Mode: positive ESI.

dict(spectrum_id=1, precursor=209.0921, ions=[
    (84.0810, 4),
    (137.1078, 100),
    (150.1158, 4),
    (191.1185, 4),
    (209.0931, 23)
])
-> C10H13N2O3+; most likely C10H12N2O3 as [M+H]+. No structure assigned. Energy setting: 30.
Assigned peaks: 209.0931 C10H13N2O3+ (precursor); 137.1078 C8H13N2+ (loss of C2O3)

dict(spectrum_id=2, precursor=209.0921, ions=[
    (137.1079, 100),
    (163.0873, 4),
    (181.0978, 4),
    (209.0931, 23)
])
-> C10H13N2O3+; most likely C10H12N2O3 as [M+H]+. No structure assigned. Energy setting: 30.
Assigned peaks: 209.0931 C10H13N2O3+ (precursor); 137.1079 C8H13N2+ (loss of C2O3)

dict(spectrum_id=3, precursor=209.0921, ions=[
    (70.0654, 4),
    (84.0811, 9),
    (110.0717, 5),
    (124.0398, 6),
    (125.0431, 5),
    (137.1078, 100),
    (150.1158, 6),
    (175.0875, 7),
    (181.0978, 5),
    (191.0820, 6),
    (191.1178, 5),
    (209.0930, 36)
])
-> C10H13N2O3+; most likely C10H12N2O3 as [M+H]+. No structure assigned. Energy setting: 30.
Assigned peaks: 209.0930 C10H13N2O3+ (precursor); 191.0820 C10H11N2O2+ (loss of H2O); 181.0978 C9H13N2O2+ (loss of CO); 137.1078 C8H13N2+ (loss of C2O3); 124.0398 C6H6NO2+ (loss of C4H7NO); 84.0811 C5H10N+ (loss of C5H3NO3); 70.0654 C4H8N+ (loss of C6H5NO3)

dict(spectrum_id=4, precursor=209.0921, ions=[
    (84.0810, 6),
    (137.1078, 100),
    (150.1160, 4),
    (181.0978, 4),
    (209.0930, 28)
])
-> Ion formula probably C10H13N2O3+. A better scan would help confirm this. Energy setting: 30.
Assigned peaks: 209.0930 C10H13N2O3+ (precursor); 137.1078 C8H13N2+ (loss of C2O3); 84.0810 C5H10N+ (loss of C5H3NO3)

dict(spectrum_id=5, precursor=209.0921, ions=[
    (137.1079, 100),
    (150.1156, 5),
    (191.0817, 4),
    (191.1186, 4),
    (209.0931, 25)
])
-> C10H13N2O3+; most likely C10H12N2O3 as [M+H]+. No structure assigned. Energy setting: 30.
Assigned peaks: 209.0931 C10H13N2O3+ (precursor); 191.0817 C10H11N2O2+ (loss of H2O); 137.1079 C8H13N2+ (loss of C2O3)

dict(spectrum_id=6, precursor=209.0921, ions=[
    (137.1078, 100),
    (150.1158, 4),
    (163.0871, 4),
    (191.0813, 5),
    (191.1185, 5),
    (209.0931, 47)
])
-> C10H13N2O3+; most likely C10H12N2O3 as [M+H]+. No structure assigned. Energy setting: 30.
Assigned peaks: 209.0931 C10H13N2O3+ (precursor); 137.1078 C8H13N2+ (loss of C2O3)

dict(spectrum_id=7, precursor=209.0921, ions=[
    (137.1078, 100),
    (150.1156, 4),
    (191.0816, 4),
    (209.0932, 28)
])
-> C10H13N2O3+; most likely C10H12N2O3 as [M+H]+. No structure assigned. Energy setting: 30.
Assigned peaks: 209.0932 C10H13N2O3+ (precursor); 191.0816 C10H11N2O2+ (loss of H2O); 137.1078 C8H13N2+ (loss of C2O3)

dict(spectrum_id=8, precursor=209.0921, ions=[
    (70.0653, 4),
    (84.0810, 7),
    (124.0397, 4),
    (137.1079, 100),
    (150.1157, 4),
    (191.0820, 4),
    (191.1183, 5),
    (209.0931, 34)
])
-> C10H13N2O3+; most likely C10H12N2O3 as [M+H]+. No structure assigned. Energy setting: 30.
Assigned peaks: 209.0931 C10H13N2O3+ (precursor); 191.0820 C10H11N2O2+ (loss of H2O); 137.1079 C8H13N2+ (loss of C2O3); 84.0810 C5H10N+ (loss of C5H3NO3); 70.0653 C4H8N+ (loss of C6H5NO3)

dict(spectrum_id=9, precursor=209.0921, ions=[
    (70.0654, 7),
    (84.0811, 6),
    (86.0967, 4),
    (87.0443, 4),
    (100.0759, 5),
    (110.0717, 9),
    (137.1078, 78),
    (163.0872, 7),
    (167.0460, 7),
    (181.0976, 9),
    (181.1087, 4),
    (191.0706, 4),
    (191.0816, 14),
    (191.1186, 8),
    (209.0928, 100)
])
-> C10H13N2O3+; most likely C10H12N2O3 as [M+H]+. No structure assigned. Energy setting: 30.
Assigned peaks: 209.0928 C10H13N2O3+ (precursor); 191.0816 C10H11N2O2+ (loss of H2O); 181.0976 C9H13N2O2+ (loss of CO); 167.0460 C7H7N2O3+ (loss of C3H6); 163.0872 C9H11N2O+ (loss of CH2O2); 137.1078 C8H13N2+ (loss of C2O3); 100.0759 C5H10NO+ (loss of C5H3NO2); 87.0443 C4H7O2+ (loss of C6H6N2O); 84.0811 C5H10N+ (loss of C5H3NO3); 70.0654 C4H8N+ (loss of C6H5NO3)

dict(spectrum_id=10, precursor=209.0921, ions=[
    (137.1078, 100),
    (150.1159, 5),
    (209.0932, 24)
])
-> C10H13N2O3+; most likely C10H12N2O3 as [M+H]+. No structure assigned. Energy setting: 30.
Assigned peaks: 209.0932 C10H13N2O3+ (precursor); 137.1078 C8H13N2+ (loss of C2O3)

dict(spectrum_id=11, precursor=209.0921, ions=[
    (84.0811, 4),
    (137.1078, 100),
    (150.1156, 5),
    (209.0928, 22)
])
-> C10H13N2O3+; most likely C10H12N2O3 as [M+H]+. No structure assigned. A better scan would help confirm this. Energy setting: 30.
Assigned peaks: 209.0928 C10H13N2O3+ (precursor); 137.1078 C8H13N2+ (loss of C2O3)

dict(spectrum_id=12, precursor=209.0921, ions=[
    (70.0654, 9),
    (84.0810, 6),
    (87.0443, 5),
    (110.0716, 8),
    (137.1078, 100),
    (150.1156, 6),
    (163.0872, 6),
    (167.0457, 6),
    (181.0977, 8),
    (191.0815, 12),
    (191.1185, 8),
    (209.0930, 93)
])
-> C10H13N2O3+; most likely C10H12N2O3 as [M+H]+. No structure assigned. Energy setting: 30.
Assigned peaks: 209.0930 C10H13N2O3+ (precursor); 181.0977 C9H13N2O2+ (loss of CO); 167.0457 C7H7N2O3+ (loss of C3H6); 163.0872 C9H11N2O+ (loss of CH2O2); 137.1078 C8H13N2+ (loss of C2O3); 87.0443 C4H7O2+ (loss of C6H6N2O); 84.0810 C5H10N+ (loss of C5H3NO3); 70.0654 C4H8N+ (loss of C6H5NO3)

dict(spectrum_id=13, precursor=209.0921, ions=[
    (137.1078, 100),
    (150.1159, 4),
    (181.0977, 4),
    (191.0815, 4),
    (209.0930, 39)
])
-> C10H13N2O3+; most likely C10H12N2O3 as [M+H]+. No structure assigned. Energy setting: 30.
Assigned peaks: 209.0930 C10H13N2O3+ (precursor); 137.1078 C8H13N2+ (loss of C2O3)

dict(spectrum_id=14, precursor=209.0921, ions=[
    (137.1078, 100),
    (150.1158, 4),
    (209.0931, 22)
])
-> C10H13N2O3+; most likely C10H12N2O3 as [M+H]+. No structure assigned. Energy setting: 30.
Assigned peaks: 209.0931 C10H13N2O3+ (precursor); 137.1078 C8H13N2+ (loss of C2O3)

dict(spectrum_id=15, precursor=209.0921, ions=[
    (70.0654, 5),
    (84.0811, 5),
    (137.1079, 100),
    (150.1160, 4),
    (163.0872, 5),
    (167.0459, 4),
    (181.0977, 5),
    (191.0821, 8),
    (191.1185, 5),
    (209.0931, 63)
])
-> C10H13N2O3+; most likely C10H12N2O3 as [M+H]+. No structure assigned. Energy setting: 30.
Assigned peaks: 209.0931 C10H13N2O3+ (precursor); 191.0821 C10H11N2O2+ (loss of H2O); 181.0977 C9H13N2O2+ (loss of CO); 167.0459 C7H7N2O3+ (loss of C3H6); 163.0872 C9H11N2O+ (loss of CH2O2); 137.1079 C8H13N2+ (loss of C2O3); 84.0811 C5H10N+ (loss of C5H3NO3); 70.0654 C4H8N+ (loss of C6H5NO3)

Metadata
Acquired on: Thermo Orbitrap Exploris 480
Preparation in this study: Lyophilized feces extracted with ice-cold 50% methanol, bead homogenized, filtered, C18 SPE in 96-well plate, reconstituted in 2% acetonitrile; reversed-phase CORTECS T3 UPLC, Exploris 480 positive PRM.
Sample metadata: extract: 50% methanol, C18 solid phase extraction; material: feces; clinical group: ME/CFS patient; condition: MECFS; sample source: Fecal sample
Study: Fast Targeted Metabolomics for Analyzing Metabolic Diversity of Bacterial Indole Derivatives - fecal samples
